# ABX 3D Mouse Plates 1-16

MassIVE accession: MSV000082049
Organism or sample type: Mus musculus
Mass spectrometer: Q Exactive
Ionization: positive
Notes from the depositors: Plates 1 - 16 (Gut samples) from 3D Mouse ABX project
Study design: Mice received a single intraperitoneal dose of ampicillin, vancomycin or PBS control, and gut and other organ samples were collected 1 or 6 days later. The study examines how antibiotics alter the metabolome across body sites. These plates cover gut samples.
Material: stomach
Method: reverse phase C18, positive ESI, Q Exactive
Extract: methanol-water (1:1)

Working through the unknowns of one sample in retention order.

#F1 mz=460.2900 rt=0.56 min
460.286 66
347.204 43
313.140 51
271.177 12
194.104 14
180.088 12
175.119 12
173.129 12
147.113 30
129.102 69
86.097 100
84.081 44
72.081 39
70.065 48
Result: C19H38N7O6+; most likely C19H37N7O6 as [M+H]+. No structure assigned. (p = 0.90).
Ranked candidates for C19H37N7O6 [M+H]+: 8% CCC(C)C(NC(=O)C(CCCNC(=N)N)NC(=O)C(NC(=O)C(C)N)C(C)O)C(=O)O (in silico) | 7% CC(C)CC(NC(=O)C(CCCNC(=N)N)NC(=O)C(NC(=O)C(C)N)C(C)O)C(=O)O (in silico) | 85% other
Peak assignments: 70.065 C4H8N+ | 72.081 C4H10N+ | 84.081 C5H10N+ | 86.097 C5H12N+ | 129.102 C6H13N2O+ | 147.113 C6H15N2O2+ | 173.129 C8H17N2O2+ | 175.119 C6H15N4O2+ | 180.088 C7H10N5O+ | 194.104 C8H12N5O+ | 271.177 C12H23N4O3+ (C7H15N3O3 lost) | 313.140 C14H21N2O6+ (C5H17N5 lost) | 347.204 C13H27N6O5+ (C6H11NO lost) | 460.286 precursor

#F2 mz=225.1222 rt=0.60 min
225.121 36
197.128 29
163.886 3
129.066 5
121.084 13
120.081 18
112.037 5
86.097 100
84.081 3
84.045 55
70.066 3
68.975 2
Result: Ion formula probably C11H17N2O3+. This scan alone may not settle the call. (p = 0.69).
Ranked candidates for C11H18N2O4 [M+H-H2O]+: 9% Pyroglutamylleucine, CC(C)CC(NC(=O)C1CCC(=O)N1)C(=O)O | 8% CC(C)CC1NC(=O)C(CCC(=O)O)NC1=O | 83% other
Peak assignments: 84.045 C4H6NO+ (C7H11NO2 lost) | 86.097 C5H12N+ (C6H5NO3 lost) | 120.081 C8H10N+ (C3H7NO3 lost) | 129.066 C5H9N2O2+ (C6H8O lost) | 197.128 C10H17N2O2+ (CO lost) | 225.121 precursor

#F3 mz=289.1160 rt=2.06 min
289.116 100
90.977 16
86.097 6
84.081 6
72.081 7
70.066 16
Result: C13H18N2NaO4+; most likely C13H18N2O4 as [M+Na]+. No structure assigned. Likely class: Carboxylic acids and derivatives. This scan alone may not settle the call. (p = 0.91).
Ranked candidates for C13H18N2O4 [M+Na]+: 12% COC(=O)C(Cc1ccccc1)NC(=O)C(N)CO (in silico) | 88% other
Peak assignments: 70.066 C4H8N+ | 72.081 C4H10N+ | 84.081 C5H10N+ | 86.097 C5H12N+ | 289.116 precursor
